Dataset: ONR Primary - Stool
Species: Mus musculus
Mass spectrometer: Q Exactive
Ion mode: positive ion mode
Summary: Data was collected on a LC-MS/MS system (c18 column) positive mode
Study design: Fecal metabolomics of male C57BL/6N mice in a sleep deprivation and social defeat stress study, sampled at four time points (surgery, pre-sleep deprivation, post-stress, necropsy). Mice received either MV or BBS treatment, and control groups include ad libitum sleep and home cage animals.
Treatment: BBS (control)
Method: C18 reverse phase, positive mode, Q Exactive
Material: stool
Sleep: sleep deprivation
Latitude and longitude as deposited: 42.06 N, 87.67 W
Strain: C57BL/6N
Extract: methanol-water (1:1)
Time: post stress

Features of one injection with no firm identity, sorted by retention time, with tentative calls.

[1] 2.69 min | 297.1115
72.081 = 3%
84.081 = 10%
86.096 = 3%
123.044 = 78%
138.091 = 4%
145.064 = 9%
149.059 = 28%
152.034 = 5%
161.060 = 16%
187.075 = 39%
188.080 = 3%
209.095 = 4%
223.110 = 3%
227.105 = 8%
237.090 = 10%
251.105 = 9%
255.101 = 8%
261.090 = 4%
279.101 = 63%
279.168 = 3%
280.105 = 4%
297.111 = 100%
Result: Precursor loses H2O to 279.101, C2H2O to 255.101, C2H4O2 to 237.090. By mass alone: 123.044 C7H7O2+, 84.081 C5H10N+.

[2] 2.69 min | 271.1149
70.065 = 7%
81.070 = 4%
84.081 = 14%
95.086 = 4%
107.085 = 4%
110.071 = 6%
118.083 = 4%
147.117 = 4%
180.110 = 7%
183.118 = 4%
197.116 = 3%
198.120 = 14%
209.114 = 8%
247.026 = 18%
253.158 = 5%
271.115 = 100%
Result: By mass alone: 147.117 C11H15+, 110.071 C5H8N3+, 107.085 C8H11+, 95.086 C7H11+, 84.081 C5H10N+, 81.070 C6H9+, 70.065 C4H8N+. Commonly read as 110.071 (histidine immonium), 84.081 (lysine or pipecolate immonium), 70.065 (proline immonium), though other structures fit.

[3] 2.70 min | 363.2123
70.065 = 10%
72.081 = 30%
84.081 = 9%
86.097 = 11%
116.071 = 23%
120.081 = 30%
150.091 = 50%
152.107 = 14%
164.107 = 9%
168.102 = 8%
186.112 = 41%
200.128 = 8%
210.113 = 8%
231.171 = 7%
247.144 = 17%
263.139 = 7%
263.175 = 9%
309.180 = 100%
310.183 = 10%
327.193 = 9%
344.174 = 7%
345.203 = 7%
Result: Precursor loses 3 H2O to 309.180. Ion C16H31N2O7+, likely [M+H]+ of C16H30N2O7; structure open. A better scan would help confirm this.

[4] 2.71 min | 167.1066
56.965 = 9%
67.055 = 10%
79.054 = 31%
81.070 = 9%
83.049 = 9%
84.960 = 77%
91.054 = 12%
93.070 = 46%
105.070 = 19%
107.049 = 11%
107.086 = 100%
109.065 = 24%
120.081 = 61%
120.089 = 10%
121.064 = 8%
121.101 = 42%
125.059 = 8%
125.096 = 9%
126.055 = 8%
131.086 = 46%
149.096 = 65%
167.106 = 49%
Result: Precursor loses H2O to 149.096, 2 H2O to 131.086, CH2O2 to 121.101, C2H4O2 to 107.086. By mass alone: 149.096 C10H13O+, 121.101 C9H13+, 120.081 C8H10N+, 109.065 C7H9O+, 107.086 C8H11+, 105.070 C8H9+, 93.070 C7H9+, 79.054 C6H7+. Commonly read as 120.081 (phenylalanine immonium), though other structures fit.

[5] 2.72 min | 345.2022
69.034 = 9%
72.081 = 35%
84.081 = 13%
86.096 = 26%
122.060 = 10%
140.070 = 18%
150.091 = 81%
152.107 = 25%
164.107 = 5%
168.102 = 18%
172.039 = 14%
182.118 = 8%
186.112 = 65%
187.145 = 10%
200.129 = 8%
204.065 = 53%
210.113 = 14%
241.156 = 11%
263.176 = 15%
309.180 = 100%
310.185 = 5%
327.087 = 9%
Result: By mass alone: 168.102 C9H14NO2+, 152.107 C9H14NO+, 150.091 C9H12NO+, 140.070 C7H10NO2+, 122.060 C7H8NO+, 86.096 C5H12N+, 84.081 C5H10N+, 72.081 C4H10N+. Commonly read as 86.096 (leucine or isoleucine immonium), though other structures fit. Candidate ion formulas, none certain: C16H29N2O6+ (score 0.81, explains 83%). If right, neutral C16H28N2O6, [M+H]+.

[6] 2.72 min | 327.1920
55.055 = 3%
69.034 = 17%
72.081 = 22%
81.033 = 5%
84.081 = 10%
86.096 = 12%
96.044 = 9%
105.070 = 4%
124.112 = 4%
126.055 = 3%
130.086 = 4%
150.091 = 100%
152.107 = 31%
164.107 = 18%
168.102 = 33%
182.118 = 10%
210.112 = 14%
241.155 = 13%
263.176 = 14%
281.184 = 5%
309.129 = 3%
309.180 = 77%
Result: Precursor loses CH2O2 + H2O to 263.176. By mass alone: 164.107 C10H14NO+, 152.107 C9H14NO+, 150.091 C9H12NO+, 96.044 C5H6NO+, 86.096 C5H12N+, 84.081 C5H10N+, 72.081 C4H10N+, 69.034 C4H5O+. Candidate ion formulas, none certain: C16H27N2O5+ (score 0.85, explains 97%). If right, neutral C16H26N2O5, [M+H]+.

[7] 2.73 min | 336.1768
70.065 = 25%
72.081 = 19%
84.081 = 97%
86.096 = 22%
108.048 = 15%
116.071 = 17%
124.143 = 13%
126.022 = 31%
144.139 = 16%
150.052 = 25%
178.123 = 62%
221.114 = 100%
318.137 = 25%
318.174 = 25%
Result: By mass alone: 144.139 C8H18NO+, 116.071 C5H10NO2+, 86.096 C5H12N+, 84.081 C5H10N+, 72.081 C4H10N+, 70.065 C4H8N+. Commonly read as 86.096 (leucine or isoleucine immonium), 84.081 (lysine or pipecolate immonium), 70.065 (proline immonium), though other structures fit.

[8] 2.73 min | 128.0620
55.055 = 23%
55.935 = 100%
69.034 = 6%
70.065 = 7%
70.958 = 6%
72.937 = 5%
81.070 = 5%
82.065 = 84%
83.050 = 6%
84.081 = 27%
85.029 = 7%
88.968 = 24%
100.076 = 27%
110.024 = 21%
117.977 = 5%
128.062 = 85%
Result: Reads as inorganic or metal-containing ion. A better scan would help confirm this.
